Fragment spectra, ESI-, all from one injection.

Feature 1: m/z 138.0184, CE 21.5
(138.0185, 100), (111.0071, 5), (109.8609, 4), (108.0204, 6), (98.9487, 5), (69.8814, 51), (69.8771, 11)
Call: Likely inorganic or metal-containing ion. Eluted at 1.7 min.

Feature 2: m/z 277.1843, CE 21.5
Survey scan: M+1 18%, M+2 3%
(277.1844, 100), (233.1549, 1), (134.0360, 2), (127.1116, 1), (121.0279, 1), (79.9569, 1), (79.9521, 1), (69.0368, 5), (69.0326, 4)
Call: Best ion formula, uncertain: C14H29O3S-. A better scan would help confirm this. Eluted at 1.8 min.

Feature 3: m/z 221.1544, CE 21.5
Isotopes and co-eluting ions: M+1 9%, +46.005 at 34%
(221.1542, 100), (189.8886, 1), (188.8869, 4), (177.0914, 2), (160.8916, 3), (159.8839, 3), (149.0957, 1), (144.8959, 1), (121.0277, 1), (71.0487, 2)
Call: Best ion formula, uncertain: C14H21O2-. A better scan would help confirm this. Eluted at 1.8 min.

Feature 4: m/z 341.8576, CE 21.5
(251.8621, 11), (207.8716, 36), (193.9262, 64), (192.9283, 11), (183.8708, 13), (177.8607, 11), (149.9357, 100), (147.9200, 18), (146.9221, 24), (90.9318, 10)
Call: Likely inorganic or metal-containing ion. Eluted at 1.8 min.

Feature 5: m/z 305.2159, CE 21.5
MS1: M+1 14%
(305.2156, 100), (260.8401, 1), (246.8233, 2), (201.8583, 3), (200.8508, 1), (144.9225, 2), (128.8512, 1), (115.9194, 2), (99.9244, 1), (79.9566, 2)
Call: Composition C16H33O3S-; not identified further. A better scan would help confirm this. Eluted at 1.8 min.

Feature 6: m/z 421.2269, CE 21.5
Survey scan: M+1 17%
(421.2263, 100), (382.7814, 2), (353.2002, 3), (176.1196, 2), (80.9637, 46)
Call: Best ion formula, uncertain: C20H37O7S-. Eluted at 1.8 min.

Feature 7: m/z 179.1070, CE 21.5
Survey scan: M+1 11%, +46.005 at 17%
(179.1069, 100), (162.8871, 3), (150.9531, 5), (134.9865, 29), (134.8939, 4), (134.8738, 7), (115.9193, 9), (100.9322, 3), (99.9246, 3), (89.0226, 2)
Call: Likely inorganic or metal-containing ion. Eluted at 1.8 min.

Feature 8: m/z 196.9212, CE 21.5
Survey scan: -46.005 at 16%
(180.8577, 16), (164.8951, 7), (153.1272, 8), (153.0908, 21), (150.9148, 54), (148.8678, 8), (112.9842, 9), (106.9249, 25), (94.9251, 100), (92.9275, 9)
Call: Likely inorganic or metal-containing ion. Eluted at 1.8 min.

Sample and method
Sample origin: Solanum lycopersicum
Acquired on: Thermo Q Exactive Plus Orbitrap
Strain: Moneymaker
Method: C30 reversed phase, negative mode
Extract: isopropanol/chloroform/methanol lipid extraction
Treatment: control (no waterlogging)
Material: roots
Run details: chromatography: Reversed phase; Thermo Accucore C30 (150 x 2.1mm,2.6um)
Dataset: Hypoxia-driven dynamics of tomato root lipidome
